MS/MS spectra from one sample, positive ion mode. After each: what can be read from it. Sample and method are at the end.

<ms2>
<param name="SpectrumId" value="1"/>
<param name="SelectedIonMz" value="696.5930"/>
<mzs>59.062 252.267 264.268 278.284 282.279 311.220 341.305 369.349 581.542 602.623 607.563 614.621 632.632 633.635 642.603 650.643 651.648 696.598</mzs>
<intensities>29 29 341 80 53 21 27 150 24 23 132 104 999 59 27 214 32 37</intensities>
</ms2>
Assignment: Ion formula C45H78NO4+; adduct and structure open. A better scan would help confirm this. Some main peaks are unassigned, so the spectrum may be mixed. Eluted at 8.9 min.

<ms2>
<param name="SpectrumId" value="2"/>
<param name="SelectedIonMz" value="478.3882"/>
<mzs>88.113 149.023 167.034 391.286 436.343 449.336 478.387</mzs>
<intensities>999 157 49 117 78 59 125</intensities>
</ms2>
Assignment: Ion formula probably C29H52NO4+. (p = 0.83). Eluted at 8.8 min.
Fragment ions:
- 478.387: C29H52NO4+ (precursor)
- 436.343: C26H46NO4+ (loss of C3H6)
- 167.034: C8H7O4+
- 149.023: C8H5O3+
- 88.113: C5H14N+

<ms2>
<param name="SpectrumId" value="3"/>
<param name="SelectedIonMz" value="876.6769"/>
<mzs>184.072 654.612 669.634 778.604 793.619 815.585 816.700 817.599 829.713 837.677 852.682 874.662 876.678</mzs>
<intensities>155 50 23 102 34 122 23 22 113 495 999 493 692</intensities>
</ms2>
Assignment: Ion formula probably C52H95NO7P+. A better scan would help confirm this. Eluted at 8.8 min.

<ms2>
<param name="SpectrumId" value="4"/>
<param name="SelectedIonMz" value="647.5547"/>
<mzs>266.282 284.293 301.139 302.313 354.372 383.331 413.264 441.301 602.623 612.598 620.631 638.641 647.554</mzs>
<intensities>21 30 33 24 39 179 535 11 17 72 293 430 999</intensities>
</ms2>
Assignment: Ion formula C39H76NaO5+; adduct and structure open. A better scan would help confirm this. Some main peaks are unassigned, so the spectrum may be mixed. Eluted at 8.9 min.

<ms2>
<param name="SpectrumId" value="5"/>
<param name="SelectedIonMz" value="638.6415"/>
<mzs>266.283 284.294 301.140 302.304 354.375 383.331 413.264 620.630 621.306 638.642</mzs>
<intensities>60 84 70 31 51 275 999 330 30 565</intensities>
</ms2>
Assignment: Ion formula probably C41H84NO3+. Some main peaks are unassigned, so the spectrum may be mixed. Eluted at 8.9 min.

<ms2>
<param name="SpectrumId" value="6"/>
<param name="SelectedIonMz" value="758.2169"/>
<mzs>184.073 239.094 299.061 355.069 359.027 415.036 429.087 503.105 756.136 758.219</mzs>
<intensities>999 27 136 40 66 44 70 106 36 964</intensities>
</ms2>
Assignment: Likely siloxane background ion. (p = 0.95). Eluted at 8.7 min.

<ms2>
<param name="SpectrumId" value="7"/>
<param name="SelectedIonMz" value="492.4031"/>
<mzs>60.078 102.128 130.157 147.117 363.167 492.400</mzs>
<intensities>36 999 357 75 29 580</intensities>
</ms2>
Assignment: Low-mass fragments fit 147.117 C11H15+, 102.128 C6H16N+. Eluted at 8.9 min.

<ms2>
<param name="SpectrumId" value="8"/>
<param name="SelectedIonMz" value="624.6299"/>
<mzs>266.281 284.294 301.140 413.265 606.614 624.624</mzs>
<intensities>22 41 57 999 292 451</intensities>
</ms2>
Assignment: Ion formula probably C40H82NO3+. Some main peaks are unassigned, so the spectrum may be mixed. Eluted at 8.7 min.

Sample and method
Source: Homo sapiens
Material: plasma
Study: Metabolomics Workbench ST000668 - GNPS - Diet manipulation on the lipidome
Tags: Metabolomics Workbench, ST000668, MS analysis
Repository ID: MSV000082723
